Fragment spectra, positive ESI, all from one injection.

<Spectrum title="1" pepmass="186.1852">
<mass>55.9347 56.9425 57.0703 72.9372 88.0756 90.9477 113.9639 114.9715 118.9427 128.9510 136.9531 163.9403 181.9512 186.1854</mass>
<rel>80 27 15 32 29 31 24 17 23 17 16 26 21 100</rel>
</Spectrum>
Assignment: Composition C11H24NO+; not identified further. Some main peaks are unassigned, so the spectrum may be mixed.

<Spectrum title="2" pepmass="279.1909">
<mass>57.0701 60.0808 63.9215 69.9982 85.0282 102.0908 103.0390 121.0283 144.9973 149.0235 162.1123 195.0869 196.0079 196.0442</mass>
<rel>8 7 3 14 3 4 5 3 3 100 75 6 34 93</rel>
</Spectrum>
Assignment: Small ions: 162.1123 C7H16NO3+, 60.0808 C3H10N+, 57.0701 C4H9+. No formula scored well. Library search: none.

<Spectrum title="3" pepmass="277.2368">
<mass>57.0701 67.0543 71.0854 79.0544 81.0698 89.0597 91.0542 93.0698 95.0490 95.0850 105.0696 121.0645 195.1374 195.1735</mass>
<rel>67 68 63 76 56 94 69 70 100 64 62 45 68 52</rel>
<ion>"C4H9+" "C5H7+" "C5H11+" "C6H7+" "C6H9+" "" "C7H7+" "C7H9+" "C6H7O+" "C7H11+" "C8H9+" "" "" "C13H23O+ (C2H10O3 lost)"</ion>
</Spectrum>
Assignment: Tentative composition C15H33O4+. (p = 0.53).

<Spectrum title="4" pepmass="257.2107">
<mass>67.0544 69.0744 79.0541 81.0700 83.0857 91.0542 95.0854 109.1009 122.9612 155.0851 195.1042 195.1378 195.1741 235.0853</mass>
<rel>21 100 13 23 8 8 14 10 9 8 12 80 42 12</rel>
<ion>"C5H7+" "" "C6H7+" "C6H9+" "C6H11+" "C7H7+" "C7H11+" "C8H13+" "" "" "" "C12H19O2+ (C3H10O lost)" "C13H23O+ (C2H6O2 lost)" ""</ion>
</Spectrum>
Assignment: Tentative composition C15H29O3+. (p = 0.75).

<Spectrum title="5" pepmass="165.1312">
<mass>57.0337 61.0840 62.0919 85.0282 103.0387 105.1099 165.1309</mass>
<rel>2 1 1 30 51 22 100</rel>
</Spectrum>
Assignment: Losses from the precursor: C2H4O2 to 105.1099. No formula scored well. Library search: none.

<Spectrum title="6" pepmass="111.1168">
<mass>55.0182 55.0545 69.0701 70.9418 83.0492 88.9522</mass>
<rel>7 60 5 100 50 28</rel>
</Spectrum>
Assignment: Composition C8H15+; not identified further. Some main peaks are unassigned, so the spectrum may be mixed.

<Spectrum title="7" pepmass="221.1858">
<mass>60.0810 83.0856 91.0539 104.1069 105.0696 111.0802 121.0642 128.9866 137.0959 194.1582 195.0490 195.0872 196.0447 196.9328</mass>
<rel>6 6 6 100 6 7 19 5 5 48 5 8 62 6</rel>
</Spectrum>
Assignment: Small ions: 104.1069 C5H14NO+, 83.0856 C6H11+, 60.0810 C3H10N+. Commonly read as 104.1069 (choline), though other structures fit. No formula scored well. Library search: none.

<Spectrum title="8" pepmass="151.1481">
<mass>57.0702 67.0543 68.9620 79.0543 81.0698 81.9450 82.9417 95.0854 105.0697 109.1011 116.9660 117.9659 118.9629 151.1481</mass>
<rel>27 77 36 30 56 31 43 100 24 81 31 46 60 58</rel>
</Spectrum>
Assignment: Composition C11H19+; not identified further.

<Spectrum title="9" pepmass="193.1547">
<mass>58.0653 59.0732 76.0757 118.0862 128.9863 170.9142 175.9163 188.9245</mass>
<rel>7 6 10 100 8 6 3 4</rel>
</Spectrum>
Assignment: Candidate ion formulas, none certain: C8H21N2O3+ (score 0.58, explains 64%). Top candidate: [M+H]+ of C8H20N2O3. Under C8H21N2O3+: assigned ions: 118.0862 C5H12NO2+, 76.0757 C3H10NO+, 58.0653 C3H8N+. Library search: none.

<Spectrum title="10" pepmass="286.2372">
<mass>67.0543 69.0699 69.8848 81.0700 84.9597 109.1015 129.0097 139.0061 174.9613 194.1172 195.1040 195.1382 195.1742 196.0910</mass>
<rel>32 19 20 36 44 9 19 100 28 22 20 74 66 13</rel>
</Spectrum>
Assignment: Ion C16H32NO3+, likely [M+NH4]+ of C16H28O3; structure open. Some main peaks are unassigned, so the spectrum may be mixed.

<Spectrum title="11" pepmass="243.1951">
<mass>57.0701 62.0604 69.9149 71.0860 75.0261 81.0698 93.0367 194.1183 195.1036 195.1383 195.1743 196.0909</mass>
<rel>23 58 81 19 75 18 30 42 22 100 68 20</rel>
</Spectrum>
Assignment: Small ions: 81.0698 C6H9+, 71.0860 C5H11+, 57.0701 C4H9+. No formula scored well. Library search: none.

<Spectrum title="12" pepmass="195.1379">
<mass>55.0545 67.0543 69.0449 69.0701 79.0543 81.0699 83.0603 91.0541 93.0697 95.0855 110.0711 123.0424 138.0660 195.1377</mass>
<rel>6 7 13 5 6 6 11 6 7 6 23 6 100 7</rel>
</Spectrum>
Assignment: Composition C12H19O2+; not identified further. Some main peaks are unassigned, so the spectrum may be mixed.

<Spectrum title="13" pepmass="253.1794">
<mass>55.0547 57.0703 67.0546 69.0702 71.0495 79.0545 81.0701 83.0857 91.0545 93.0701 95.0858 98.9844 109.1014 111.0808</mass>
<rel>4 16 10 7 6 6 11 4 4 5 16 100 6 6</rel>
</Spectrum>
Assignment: Composition C15H25O3+; not identified further. Some main peaks are unassigned, so the spectrum may be mixed.

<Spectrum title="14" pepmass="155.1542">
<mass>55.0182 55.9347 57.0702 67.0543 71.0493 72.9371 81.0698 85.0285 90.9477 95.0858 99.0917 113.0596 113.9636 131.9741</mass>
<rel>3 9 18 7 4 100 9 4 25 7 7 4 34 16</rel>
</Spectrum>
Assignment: Small ions: 99.0917 C5H11N2+, 95.0858 C7H11+, 81.0698 C6H9+, 67.0543 C5H7+, 57.0702 C4H9+. No formula scored well. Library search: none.

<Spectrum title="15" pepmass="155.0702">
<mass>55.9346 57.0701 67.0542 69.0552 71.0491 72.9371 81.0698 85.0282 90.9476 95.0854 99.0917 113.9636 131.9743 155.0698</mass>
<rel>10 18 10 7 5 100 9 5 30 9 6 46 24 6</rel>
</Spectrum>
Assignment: Composition C8H11O3+; not identified further. Some main peaks are unassigned, so the spectrum may be mixed.

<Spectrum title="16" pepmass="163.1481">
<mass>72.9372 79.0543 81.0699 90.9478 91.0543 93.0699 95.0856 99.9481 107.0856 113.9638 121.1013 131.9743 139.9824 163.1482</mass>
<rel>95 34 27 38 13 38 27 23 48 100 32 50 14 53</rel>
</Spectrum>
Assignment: Tentative composition C12H19+. The call may need more than this one scan. Some main peaks are unassigned, so the spectrum may be mixed.

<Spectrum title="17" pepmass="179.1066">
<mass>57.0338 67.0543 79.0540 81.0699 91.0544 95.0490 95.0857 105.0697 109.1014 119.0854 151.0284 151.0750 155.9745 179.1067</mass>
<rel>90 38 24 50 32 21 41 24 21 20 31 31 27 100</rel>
<ion>"C3H5O+" "C5H7+" "C6H7+" "C6H9+ (C5H6O2 lost)" "C7H7+ (C4H8O2 lost)" "C6H7O+ (C5H8O lost)" "C7H11+ (C4H4O2 lost)" "C8H9+ (C3H6O2 lost)" "C8H13+ (C3H2O2 lost)" "C9H11+ (C2H4O2 lost)" "" "C9H11O2+ (C2H4 lost)" "" "precursor"</ion>
</Spectrum>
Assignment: Ion C11H15O2+, likely [M+H]+ of C11H14O2; structure open. (p = 0.89).

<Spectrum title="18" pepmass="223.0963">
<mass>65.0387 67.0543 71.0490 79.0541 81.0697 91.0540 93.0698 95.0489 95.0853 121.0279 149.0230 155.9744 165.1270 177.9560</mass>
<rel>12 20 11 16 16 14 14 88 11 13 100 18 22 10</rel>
<ion>"C5H5+" "C5H7+" "C4H7O+" "C6H7+" "C6H9+" "C7H7+" "C7H9+" "C6H7O+" "C7H11+" "C7H5O2+" "C8H5O3+ (C4H10O lost)" "" "" ""</ion>
</Spectrum>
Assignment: [M+H]+ of C12H14O4, probably Diethyl phthalate, CCOC(=O)c1ccccc1C(=O)OCC. (p = 0.80).
Possible structures for C12H14O4 [M+H]+ (probability): 0.80 Diethyl phthalate, CCOC(=O)c1ccccc1C(=O)OCC; 0.04 2,2-diethoxy-1-benzofuran-3-one, CCOC1(OCC)Oc2ccccc2C1=O; 0.16 none of these

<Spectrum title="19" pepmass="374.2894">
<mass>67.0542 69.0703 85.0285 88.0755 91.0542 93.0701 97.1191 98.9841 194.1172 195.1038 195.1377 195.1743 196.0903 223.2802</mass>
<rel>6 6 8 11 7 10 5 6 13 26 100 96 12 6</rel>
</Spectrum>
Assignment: Candidate ion formulas, none certain: C20H40NO5+ (score 0.80, explains 80%). Under C20H40NO5+: assigned ions: 195.1743 C13H23O+, 195.1377 C12H19O2+, 194.1172 C11H16NO2+, 93.0701 C7H9+, 91.0542 C7H7+, 88.0755 C4H10NO+, 85.0285 C4H5O2+, 69.0703 C5H9+, 67.0542 C5H7+. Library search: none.

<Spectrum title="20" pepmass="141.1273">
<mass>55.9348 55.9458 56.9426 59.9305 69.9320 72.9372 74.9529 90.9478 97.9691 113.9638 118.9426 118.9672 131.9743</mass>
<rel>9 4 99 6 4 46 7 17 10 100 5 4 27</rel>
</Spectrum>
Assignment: Tentative composition C9H17O+. Some main peaks are unassigned, so the spectrum may be mixed.

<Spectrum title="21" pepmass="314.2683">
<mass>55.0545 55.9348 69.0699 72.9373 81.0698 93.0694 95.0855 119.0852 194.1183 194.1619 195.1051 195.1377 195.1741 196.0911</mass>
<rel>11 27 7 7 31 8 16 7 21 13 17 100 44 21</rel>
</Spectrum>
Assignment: Composition C18H36NO3+; not identified further. Some main peaks are unassigned, so the spectrum may be mixed.

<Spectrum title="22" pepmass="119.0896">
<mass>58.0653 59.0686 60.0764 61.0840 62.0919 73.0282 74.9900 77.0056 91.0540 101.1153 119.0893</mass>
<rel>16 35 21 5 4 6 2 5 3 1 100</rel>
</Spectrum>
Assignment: Losses from the precursor: C2H4O2 to 59.0686. No formula scored well. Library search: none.

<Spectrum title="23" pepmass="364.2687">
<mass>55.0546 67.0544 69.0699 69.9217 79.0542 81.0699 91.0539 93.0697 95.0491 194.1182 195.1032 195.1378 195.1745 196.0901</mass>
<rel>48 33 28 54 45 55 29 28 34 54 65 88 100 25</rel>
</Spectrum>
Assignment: Small ions: 95.0491 C6H7O+, 93.0697 C7H9+, 91.0539 C7H7+, 81.0699 C6H9+, 79.0542 C6H7+, 69.0699 C5H9+, 67.0544 C5H7+, 55.0546 C4H7+. Commonly read as 91.0539 (benzyl or tropylium), though other structures fit. No formula scored well. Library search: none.

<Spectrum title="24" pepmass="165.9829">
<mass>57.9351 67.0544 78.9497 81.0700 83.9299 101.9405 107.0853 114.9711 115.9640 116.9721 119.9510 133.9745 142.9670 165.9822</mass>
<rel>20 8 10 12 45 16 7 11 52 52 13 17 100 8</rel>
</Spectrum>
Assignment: Likely inorganic or metal-containing ion. (p = 0.80).

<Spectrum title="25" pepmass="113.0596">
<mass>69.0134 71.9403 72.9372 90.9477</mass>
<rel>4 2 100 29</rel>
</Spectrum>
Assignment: Tentative composition C6H9O2+. The call may need more than this one scan. Some main peaks are unassigned, so the spectrum may be mixed.

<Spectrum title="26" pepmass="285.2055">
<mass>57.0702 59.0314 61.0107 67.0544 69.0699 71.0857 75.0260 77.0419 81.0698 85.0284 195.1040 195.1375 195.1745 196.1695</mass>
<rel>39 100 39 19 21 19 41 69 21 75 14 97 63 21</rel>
<ion>"C4H9+" "" "" "C5H7+" "C5H9+" "C5H11+" "" "" "C6H9+" "C4H5O2+" "" "C12H19O2+ (C4H10O2 lost)" "C13H23O+ (C3H6O3 lost)" ""</ion>
</Spectrum>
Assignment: Tentative composition C16H29O4+. The call may need more than this one scan. (p = 0.72).

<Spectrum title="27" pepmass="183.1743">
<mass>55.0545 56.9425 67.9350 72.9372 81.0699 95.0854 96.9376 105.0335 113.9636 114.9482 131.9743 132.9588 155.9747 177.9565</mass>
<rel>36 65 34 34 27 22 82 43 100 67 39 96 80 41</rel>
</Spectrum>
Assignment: Ion C12H23O+, likely [M+H]+ of C12H22O; structure open. Some main peaks are unassigned, so the spectrum may be mixed.

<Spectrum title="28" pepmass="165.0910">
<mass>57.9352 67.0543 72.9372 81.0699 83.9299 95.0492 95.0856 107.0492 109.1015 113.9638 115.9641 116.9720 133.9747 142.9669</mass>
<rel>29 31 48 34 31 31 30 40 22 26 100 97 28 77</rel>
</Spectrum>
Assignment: Tentative composition C10H13O2+. The call may need more than this one scan. Some main peaks are unassigned, so the spectrum may be mixed.

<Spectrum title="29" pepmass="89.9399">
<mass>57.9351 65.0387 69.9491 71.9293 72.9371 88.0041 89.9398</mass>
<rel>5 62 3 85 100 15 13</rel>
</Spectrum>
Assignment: Likely inorganic or metal-containing ion. (p = 0.65).
